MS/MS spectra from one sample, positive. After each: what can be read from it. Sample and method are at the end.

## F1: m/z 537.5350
281.294 -> 2847 C18H37N2+
282.278 -> 10000 C18H36NO+
283.282 -> 1124
299.305 -> 1943 C18H39N2O+
Result: [M+H]+ of C34H68N2O2; a weak lead is N-[2-(hexadecanoylamino)ethyl]hexadecanamide, CCCCCCCCCCCCCCCC(=O)NCCNC(=O)CCCCCCCCCCCCCCC or something close to it. Class: Fatty Acyls. Observed at 570 s.
Ranked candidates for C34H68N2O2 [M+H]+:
N-[2-(hexadecanoylamino)ethyl]hexadecanamide, CCCCCCCCCCCCCCCC(=O)NCCNC(=O)CCCCCCCCCCCCCCC 0.68
not listed 0.32

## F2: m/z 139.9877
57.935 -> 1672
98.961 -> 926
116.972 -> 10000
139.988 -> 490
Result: Likely inorganic or metal-containing ion. Observed at 577 s.

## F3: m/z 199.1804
62.054 -> 500
72.045 -> 580 C3H6NO+ (loss of C8H17N)
74.040 -> 471
74.097 -> 10000 C4H12N+ (loss of C7H11NO)
76.933 -> 759
100.076 -> 3081 C5H10NO+ (loss of C6H13N)
115.964 -> 3467
117.960 -> 5684
123.955 -> 457
131.089 -> 478
133.975 -> 839
135.970 -> 1081
158.155 -> 1997 C9H20NO+ (loss of C2H3N)
199.180 -> 4204 C11H23N2O+ precursor
Result: Ion C11H23N2O+, likely [M+H]+ of C11H22N2O; structure open. Class: Organic carbonic acids and derivatives. Observed at 579 s.
Ranked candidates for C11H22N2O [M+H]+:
3-cyclohexyl-1,1-diethylurea, CCN(CC)C(=O)NC1CCCCC1 0.49
not listed 0.51

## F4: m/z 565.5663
164.959 -> 406
172.128 -> 402
281.295 -> 2046 C18H37N2+
282.278 -> 9429 C18H36NO+
299.305 -> 2480 C18H39N2O+
309.327 -> 3479 C20H41N2+
310.310 -> 10000 C20H40NO+
311.312 -> 470
327.338 -> 1943 C20H43N2O+
565.560 -> 721 C36H73N2O2+ precursor
Result: Likely N-[2-(hexadecanoylamino)ethyl]octadecanamide, CCCCCCCCCCCCCCCCCC(=O)NCCNC(=O)CCCCCCCCCCCCCCC or a close isomer (C36H72N2O2, [M+H]+). Class: Fatty Acyls. Observed at 581 s.
Ranked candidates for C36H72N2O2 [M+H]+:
N-[2-(hexadecanoylamino)ethyl]octadecanamide, CCCCCCCCCCCCCCCCCC(=O)NCCNC(=O)CCCCCCCCCCCCCCC 0.73
not listed 0.27

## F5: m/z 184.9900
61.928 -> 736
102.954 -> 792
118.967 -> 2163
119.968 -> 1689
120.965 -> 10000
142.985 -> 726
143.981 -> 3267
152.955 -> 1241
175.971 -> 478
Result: Likely inorganic or metal-containing ion. Observed at 575 s.

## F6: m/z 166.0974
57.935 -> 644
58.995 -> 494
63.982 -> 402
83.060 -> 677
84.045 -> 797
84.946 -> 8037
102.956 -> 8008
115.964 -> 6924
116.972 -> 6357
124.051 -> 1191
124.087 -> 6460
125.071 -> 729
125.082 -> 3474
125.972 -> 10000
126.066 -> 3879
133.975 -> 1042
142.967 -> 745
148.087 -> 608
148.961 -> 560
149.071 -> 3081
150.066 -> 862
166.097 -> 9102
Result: Composition C8H12N3O+; not identified further. A better scan would help confirm this. Much of the strong signal is not assigned to this ion. Observed at 576 s.

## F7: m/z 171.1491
72.045 -> 6411 C3H6NO+ (loss of C6H13N)
72.937 -> 2576
83.086 -> 892 C6H11+ (loss of C3H8N2O)
88.932 -> 590
89.071 -> 9502 C3H9N2O+ (loss of C6H10)
90.948 -> 664
116.973 -> 1366
139.987 -> 656
147.968 -> 711
157.812 -> 402
171.149 -> 10000 C9H19N2O+ precursor
Result: [M+H]+ of C9H18N2O; best candidate, uncertain: 3-Cyclohexyl-1,1-dimethylurea, CN(C)C(=O)NC1CCCCC1. Observed at 585 s.
Ranked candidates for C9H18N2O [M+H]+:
3-Cyclohexyl-1,1-dimethylurea, CN(C)C(=O)NC1CCCCC1 0.58
not listed 0.42

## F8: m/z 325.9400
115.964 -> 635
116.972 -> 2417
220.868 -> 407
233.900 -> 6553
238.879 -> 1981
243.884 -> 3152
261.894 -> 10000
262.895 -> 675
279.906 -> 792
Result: Likely inorganic or metal-containing ion. Observed at 581 s.

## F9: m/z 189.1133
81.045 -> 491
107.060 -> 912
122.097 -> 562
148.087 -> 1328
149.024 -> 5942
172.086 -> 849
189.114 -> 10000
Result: Ion C10H13N4+, likely [M+H]+ of C10H12N4; structure open. Observed at 569 s.

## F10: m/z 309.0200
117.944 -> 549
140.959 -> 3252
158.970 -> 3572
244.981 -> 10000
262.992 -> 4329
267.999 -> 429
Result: Likely inorganic or metal-containing ion. Observed at 584 s.

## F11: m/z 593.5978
309.325 -> 2517 C20H41N2+
310.309 -> 10000 C20H40NO+
311.314 -> 1293
327.337 -> 1774 C20H43N2O+
Result: Likely CCCCCCCCCCCCCCCCCC(=O)NCCNC(=O)CCCCCCCCCCCCCCCCC or a close isomer (C38H76N2O2, [M+H]+). Class: Fatty Acyls. Observed at 589 s.
Ranked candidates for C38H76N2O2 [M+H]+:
CCCCCCCCCCCCCCCCCC(=O)NCCNC(=O)CCCCCCCCCCCCCCCCC 0.75
not listed 0.25

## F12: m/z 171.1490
55.055 -> 616 C4H7+ (loss of C5H12N2O)
72.045 -> 6401 C3H6NO+ (loss of C6H13N)
72.937 -> 1550
83.086 -> 1267 C6H11+ (loss of C3H8N2O)
88.932 -> 1208
89.071 -> 9248 C3H9N2O+ (loss of C6H10)
90.948 -> 550
116.972 -> 1416
139.988 -> 468
147.969 -> 1302
171.149 -> 10000 C9H19N2O+ precursor
Result: [M+H]+ of C9H18N2O; best candidate, uncertain: 3-Cyclohexyl-1,1-dimethylurea, CN(C)C(=O)NC1CCCCC1. Observed at 575 s.
Ranked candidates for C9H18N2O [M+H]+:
3-Cyclohexyl-1,1-dimethylurea, CN(C)C(=O)NC1CCCCC1 0.58
not listed 0.42

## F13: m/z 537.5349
281.295 -> 3049 C18H37N2+
282.279 -> 10000 C18H36NO+
283.280 -> 1196
299.304 -> 1698 C18H39N2O+
Result: [M+H]+ of C34H68N2O2; a weak lead is N-[2-(hexadecanoylamino)ethyl]hexadecanamide, CCCCCCCCCCCCCCCC(=O)NCCNC(=O)CCCCCCCCCCCCCCC or something close to it. Class: Fatty Acyls. Observed at 580 s.
Ranked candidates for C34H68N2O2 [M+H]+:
N-[2-(hexadecanoylamino)ethyl]hexadecanamide, CCCCCCCCCCCCCCCC(=O)NCCNC(=O)CCCCCCCCCCCCCCC 0.68
not listed 0.32

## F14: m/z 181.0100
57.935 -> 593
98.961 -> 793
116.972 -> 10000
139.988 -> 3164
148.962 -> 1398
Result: Likely inorganic or metal-containing ion. Observed at 587 s.

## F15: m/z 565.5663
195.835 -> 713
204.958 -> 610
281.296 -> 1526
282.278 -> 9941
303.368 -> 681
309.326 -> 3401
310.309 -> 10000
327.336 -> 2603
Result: Composition C36H73N2O2+; not identified further. Observed at 570 s.

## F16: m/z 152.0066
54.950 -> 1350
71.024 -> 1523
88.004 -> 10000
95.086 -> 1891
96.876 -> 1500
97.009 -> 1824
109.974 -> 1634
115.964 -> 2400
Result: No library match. No formula scored well. Low-mass fragments fit 71.024 C2H3N2O+. Observed at 584 s.

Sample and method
Source: Rattus norvegicus
MS platform: Q Exactive
Method: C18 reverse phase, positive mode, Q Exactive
Extract: 50% MeOH
Setting: site MI
Material: cecum
Data set: CMI - SEED - Cecum Metabolomics
